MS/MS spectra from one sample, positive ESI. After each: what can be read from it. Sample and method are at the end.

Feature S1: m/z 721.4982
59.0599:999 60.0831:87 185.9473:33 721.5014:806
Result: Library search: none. Candidate ion formulas, none certain: C40H69N2O9+, score 0.17. Low-mass fragments fit 59.0599 C2H7N2+. Retention 3.8 min.

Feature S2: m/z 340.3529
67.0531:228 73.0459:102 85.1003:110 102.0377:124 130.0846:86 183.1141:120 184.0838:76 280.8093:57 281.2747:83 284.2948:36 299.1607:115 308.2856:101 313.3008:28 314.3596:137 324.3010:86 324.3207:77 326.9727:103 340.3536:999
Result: Composition C22H46NO+; not identified further. A better scan would help confirm this. Retention 3.2 min.

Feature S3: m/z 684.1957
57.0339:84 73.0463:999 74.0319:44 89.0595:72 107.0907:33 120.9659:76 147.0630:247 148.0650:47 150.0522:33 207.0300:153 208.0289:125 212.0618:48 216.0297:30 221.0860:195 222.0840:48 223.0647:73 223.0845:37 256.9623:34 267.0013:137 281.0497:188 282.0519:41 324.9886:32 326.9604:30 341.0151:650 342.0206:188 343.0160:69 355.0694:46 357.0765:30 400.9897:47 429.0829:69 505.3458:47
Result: Reads as siloxane background ion. Retention 3.9 min.

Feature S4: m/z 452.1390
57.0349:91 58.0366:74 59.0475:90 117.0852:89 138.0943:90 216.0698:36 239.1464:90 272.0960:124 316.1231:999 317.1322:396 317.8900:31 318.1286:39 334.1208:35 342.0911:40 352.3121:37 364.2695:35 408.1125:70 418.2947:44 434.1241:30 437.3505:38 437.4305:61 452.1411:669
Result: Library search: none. No formula scored well. Low-mass fragments fit 59.0475 C3H7O+, 57.0349 C3H5O+. Retention 3.0 min.

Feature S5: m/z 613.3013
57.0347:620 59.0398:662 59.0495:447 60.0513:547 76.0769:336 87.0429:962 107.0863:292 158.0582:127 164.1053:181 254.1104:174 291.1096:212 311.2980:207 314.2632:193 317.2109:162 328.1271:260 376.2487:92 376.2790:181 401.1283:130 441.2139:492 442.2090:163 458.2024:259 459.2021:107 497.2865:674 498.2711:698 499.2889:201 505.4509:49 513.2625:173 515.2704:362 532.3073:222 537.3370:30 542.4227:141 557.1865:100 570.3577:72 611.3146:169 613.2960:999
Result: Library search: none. No formula scored well. Low-mass fragments fit 87.0429 C4H7O2+, 59.0495 C3H7O+, 57.0347 C3H5O+. Retention 3.1 min.

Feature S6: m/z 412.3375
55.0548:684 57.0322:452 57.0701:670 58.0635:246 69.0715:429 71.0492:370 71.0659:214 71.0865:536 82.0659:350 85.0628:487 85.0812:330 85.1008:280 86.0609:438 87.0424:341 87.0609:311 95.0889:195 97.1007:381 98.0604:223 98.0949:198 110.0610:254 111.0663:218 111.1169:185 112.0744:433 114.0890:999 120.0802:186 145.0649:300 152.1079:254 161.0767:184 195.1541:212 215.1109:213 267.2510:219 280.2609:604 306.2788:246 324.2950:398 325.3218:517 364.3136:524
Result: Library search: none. No formula scored well. Low-mass fragments fit 71.0865 C5H11+, 57.0701 C4H9+, 55.0548 C4H7+. Retention 2.9 min.

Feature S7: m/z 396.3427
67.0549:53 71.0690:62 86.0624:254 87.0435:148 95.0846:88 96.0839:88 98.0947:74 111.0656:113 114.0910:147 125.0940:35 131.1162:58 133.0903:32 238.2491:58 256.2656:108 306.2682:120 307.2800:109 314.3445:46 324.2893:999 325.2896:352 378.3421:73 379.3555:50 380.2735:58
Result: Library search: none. Candidate ion formulas, none certain: C24H46NO3+, score 0.29. Low-mass fragments fit 98.0947 C6H12N+, 87.0435 C4H7O2+, 67.0549 C5H7+. Retention 3.2 min.

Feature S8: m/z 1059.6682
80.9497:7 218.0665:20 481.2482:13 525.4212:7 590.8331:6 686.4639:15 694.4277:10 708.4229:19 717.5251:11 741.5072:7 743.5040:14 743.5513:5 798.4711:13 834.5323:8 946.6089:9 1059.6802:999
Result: Likely formula C53H93N7O13 ([M+Na]+, ion C53H93N7NaO13+). Class: Peptidomimetics. The selected precursor is its M+1 isotope peak. Retention 2.9 min.

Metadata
Sample origin: Antarctic bacteria
Mass spectrometer: Agilent QTOF
Sample metadata: treatment: sodium nitroprusside (SNP); medium: R2YE
Dataset: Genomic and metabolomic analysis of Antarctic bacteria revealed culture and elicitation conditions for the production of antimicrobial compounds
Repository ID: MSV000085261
